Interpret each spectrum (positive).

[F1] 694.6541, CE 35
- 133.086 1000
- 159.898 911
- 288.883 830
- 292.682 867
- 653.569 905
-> Likely inorganic or metal-containing ion. Elutes at 779 s.

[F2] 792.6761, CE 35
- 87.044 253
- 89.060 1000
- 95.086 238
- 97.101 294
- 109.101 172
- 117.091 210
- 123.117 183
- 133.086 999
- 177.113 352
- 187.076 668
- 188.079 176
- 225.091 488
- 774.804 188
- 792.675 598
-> Small ions: 123.117 C9H15+, 117.091 C6H13O2+, 109.101 C8H13+, 97.101 C7H13+, 95.086 C7H11+, 89.060 C4H9O2+, 87.044 C4H7O2+. Commonly read as 89.060 (polyethylene glycol unit), though other structures fit. The spectrum may be mixed. Elutes at 781 s.

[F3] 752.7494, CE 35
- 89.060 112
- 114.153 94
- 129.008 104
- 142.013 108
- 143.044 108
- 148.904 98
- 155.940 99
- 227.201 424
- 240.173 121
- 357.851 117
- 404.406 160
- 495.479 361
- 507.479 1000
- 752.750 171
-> Small ions: 89.060 C4H9O2+. Formula candidates: C48H98NO4+, score 0.32. The spectrum may be mixed. Elutes at 789 s.

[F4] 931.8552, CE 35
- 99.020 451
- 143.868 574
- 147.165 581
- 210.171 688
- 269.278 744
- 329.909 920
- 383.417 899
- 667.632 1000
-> Ion formula probably C59H112NO6+. The selected precursor is its M+1 isotope peak. Elutes at 791 s.

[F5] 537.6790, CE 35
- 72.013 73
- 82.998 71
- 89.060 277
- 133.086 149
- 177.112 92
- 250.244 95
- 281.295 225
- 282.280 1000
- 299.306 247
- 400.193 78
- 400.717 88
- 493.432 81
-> Small ions: 89.060 C4H9O2+. Commonly read as 89.060 (polyethylene glycol unit), though other structures fit. Elutes at 792 s.

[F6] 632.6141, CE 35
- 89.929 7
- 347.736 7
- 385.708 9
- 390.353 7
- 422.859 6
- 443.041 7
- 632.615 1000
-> Likely inorganic or metal-containing ion. Elutes at 793 s.

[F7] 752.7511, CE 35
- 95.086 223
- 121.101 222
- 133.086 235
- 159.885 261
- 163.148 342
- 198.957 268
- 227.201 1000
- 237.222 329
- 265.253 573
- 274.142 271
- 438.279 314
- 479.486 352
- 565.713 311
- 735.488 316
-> Small ions: 163.148 C12H19+, 121.101 C9H13+, 95.086 C7H11+. The spectrum may be mixed. Elutes at 813 s.

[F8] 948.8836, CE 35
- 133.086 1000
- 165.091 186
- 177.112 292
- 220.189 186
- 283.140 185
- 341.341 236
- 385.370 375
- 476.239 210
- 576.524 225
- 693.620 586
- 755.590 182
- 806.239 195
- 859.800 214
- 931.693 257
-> Small ions: 165.091 C10H13O2+. The spectrum may be mixed. Elutes at 813 s.

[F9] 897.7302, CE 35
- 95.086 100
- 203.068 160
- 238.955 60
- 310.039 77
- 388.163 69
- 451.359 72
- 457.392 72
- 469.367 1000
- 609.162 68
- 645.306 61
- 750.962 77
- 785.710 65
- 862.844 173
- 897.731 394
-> Ion formula probably C55H102KO6+. Elutes at 823 s.
Fragment ions: 95.086: C7H11+; 203.068: C7H16KO4+; 451.359: C31H47O2+; 897.731: C55H102KO6+ (precursor)

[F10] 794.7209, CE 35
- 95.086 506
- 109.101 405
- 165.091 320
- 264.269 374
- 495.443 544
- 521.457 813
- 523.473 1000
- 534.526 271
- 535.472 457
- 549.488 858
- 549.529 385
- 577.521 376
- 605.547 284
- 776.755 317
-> Small ions: 109.101 C8H13+, 95.086 C7H11+. Elutes at 837 s.

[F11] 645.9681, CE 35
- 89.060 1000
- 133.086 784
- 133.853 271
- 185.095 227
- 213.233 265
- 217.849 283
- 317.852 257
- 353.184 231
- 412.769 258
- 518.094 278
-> Small ions: 89.060 C4H9O2+. Commonly read as 89.060 (polyethylene glycol unit), though other structures fit. The spectrum may be mixed. Elutes at 838 s.

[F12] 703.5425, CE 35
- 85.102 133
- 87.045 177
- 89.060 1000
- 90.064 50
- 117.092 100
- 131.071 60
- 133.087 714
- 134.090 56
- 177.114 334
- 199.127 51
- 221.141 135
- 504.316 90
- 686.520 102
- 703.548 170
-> Small ions: 89.060 C4H9O2+, 85.102 C6H13+. Commonly read as 89.060 (polyethylene glycol unit), though other structures fit. The spectrum may be mixed. Elutes at 839 s.

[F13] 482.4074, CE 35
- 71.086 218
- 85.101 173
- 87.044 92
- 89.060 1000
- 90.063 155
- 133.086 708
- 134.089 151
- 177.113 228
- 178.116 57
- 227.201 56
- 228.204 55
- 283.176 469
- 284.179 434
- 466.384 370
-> Likely formula C25H52O7 ([M+NH4]+, ion C25H56NO7+). Elutes at 839 s.
Fragment ions: 71.086: C5H11+; 85.101: C6H13+; 87.044: C4H7O2+; 227.201: C14H27O2+; 283.176: C12H27O7+
Candidates for C25H52O7 [M+NH4]+, with the chance of each: 0.13 CCCCCCCCCCCCCOCCOCCOCCOCCOCCOCCO; 0.07 CCCCCCCCCCCC(C)OCCOCCOCCOCCOCCOCCO (in silico); 0.80 not listed

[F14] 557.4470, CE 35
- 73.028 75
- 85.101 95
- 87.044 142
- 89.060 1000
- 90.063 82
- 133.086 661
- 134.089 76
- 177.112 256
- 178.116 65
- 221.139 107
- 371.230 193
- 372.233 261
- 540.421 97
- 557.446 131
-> Small ions: 89.060 C4H9O2+, 87.044 C4H7O2+, 85.101 C6H13+, 73.028 C3H5O2+. Commonly read as 89.060 (polyethylene glycol unit), though other structures fit. The spectrum may be mixed. Elutes at 840 s.

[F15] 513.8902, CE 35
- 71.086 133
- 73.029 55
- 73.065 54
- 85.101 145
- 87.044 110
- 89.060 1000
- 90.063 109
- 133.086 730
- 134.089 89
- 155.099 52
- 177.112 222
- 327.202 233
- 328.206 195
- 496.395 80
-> Small ions: 89.060 C4H9O2+, 87.044 C4H7O2+, 85.101 C6H13+, 73.065 C4H9O+, 73.029 C3H5O2+, 71.086 C5H11+. Commonly read as 89.060 (polyethylene glycol unit), though other structures fit. The spectrum may be mixed. Elutes at 841 s.

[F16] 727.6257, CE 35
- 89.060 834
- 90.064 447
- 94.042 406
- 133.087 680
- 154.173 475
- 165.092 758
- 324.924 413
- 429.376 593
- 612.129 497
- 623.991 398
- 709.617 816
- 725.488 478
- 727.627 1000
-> Ion formula probably C47H83O5+. The spectrum may be mixed. Elutes at 841 s.

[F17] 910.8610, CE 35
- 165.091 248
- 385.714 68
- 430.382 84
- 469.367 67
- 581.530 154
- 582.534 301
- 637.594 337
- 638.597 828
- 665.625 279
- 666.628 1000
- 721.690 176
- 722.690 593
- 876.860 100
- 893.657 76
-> Small ions: 165.091 C10H13O2+. Elutes at 842 s.

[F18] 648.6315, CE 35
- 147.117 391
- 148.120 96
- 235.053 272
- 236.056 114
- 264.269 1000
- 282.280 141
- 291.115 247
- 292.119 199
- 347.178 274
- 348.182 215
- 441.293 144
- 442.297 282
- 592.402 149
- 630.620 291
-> Likely formula C42H81NO3 ([M+H]+, ion C42H82NO3+). The spectrum may be mixed. Elutes at 844 s.

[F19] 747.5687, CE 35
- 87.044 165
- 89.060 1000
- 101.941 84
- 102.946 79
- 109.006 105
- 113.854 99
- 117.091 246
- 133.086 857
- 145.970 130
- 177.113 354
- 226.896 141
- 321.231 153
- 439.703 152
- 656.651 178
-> Small ions: 117.091 C6H13O2+, 89.060 C4H9O2+, 87.044 C4H7O2+. Commonly read as 89.060 (polyethylene glycol unit), though other structures fit. The spectrum may be mixed. Elutes at 847 s.

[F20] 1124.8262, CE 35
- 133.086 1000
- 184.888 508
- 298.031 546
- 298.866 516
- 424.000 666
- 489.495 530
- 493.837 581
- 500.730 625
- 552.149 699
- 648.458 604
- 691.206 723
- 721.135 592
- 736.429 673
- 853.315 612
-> Ion formula probably C56H118NO20+. This scan alone may not settle the call. Some main peaks are unassigned, so the spectrum may be mixed. Elutes at 848 s.

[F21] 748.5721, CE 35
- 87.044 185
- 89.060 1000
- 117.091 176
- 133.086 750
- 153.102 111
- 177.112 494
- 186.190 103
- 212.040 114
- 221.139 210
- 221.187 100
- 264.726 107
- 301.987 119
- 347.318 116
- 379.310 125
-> Small ions: 117.091 C6H13O2+, 89.060 C4H9O2+, 87.044 C4H7O2+. Commonly read as 89.060 (polyethylene glycol unit), though other structures fit. The spectrum may be mixed. Elutes at 852 s.

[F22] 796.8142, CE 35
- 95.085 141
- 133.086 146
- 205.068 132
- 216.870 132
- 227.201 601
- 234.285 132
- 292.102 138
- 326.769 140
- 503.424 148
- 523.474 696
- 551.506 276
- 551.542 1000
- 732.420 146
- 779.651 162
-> Small ions: 95.085 C7H11+. Elutes at 861 s.

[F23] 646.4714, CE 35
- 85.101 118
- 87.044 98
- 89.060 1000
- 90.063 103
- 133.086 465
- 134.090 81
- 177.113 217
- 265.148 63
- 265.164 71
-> [M+NH4]+ of C31H64O12; best candidate, uncertain: CCCCCCCCCOCCOCCOCCOCCOCCOCCOCCOCCOCCOCCOCCO. The spectrum may be mixed. Elutes at 862 s.
Fragment ions: 85.101: C6H13+; 87.044: C4H7O2+; 89.060: C4H9O2+; 177.113: C8H17O4+; 265.164: C12H25O6+
Candidates for C31H64O12 [M+NH4]+, with the chance of each: 0.67 CCCCCCCCCOCCOCCOCCOCCOCCOCCOCCOCCOCCOCCOCCO; 0.33 not listed

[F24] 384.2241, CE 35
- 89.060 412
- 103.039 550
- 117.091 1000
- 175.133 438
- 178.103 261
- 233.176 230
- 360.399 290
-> Ion formula probably C16H34NO9+. Elutes at 866 s.
Fragment ions: 89.060: C4H9O2+; 103.039: C4H7O3+; 117.091: C6H13O2+; 175.133: C9H19O3+; 233.176: C12H25O4+

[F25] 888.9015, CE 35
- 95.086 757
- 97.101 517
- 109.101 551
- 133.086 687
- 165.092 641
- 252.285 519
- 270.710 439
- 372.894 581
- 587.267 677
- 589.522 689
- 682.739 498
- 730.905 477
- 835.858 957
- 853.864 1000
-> Losses from the precursor: H2O + NH3 to 853.864. Small ions: 165.092 C10H13O2+, 109.101 C8H13+, 97.101 C7H13+, 95.086 C7H11+. The spectrum may be mixed. Elutes at 867 s.

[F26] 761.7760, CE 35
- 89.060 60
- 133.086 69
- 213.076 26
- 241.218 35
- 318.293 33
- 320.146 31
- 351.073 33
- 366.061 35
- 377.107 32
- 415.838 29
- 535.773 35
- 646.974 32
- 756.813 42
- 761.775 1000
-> Small ions: 89.060 C4H9O2+. Commonly read as 89.060 (polyethylene glycol unit), though other structures fit. Elutes at 869 s.

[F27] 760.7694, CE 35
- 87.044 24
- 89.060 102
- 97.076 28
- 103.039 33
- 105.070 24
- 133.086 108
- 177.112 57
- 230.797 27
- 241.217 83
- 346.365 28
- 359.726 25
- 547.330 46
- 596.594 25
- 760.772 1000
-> Small ions: 105.070 C8H9+, 103.039 C4H7O3+, 97.076 C5H9N2+, 89.060 C4H9O2+, 87.044 C4H7O2+. Commonly read as 89.060 (polyethylene glycol unit), though other structures fit. The spectrum may be mixed. Elutes at 869 s.

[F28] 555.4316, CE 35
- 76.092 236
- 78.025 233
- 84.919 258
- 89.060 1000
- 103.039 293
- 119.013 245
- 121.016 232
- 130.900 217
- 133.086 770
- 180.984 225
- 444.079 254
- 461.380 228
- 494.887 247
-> Small ions: 103.039 C4H7O3+, 89.060 C4H9O2+. Commonly read as 89.060 (polyethylene glycol unit), though other structures fit. The spectrum may be mixed. Elutes at 871 s.

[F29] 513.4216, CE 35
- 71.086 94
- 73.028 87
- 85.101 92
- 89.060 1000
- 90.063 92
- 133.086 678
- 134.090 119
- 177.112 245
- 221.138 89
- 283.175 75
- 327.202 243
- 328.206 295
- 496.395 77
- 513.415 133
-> [M+NH4]+ of C26H54O8; a weak lead is Dodecylheptaglycol, CCCCCCCCCCCCOCCOCCOCCOCCOCCOCCOCCO or something close to it. The selected precursor is its M+1 isotope peak. The spectrum may be mixed. Elutes at 875 s.

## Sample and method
Species: Homo sapiens
Instrument: Obitrap ID-X Tribrid
Study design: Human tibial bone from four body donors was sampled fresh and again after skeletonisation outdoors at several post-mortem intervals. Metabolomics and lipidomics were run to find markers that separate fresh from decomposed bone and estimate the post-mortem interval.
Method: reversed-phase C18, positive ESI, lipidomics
Time: 219 days post-mortem
Material: tibial bone
Clinical group: deceased body donor
Decomposition stage: Skeletonised
Data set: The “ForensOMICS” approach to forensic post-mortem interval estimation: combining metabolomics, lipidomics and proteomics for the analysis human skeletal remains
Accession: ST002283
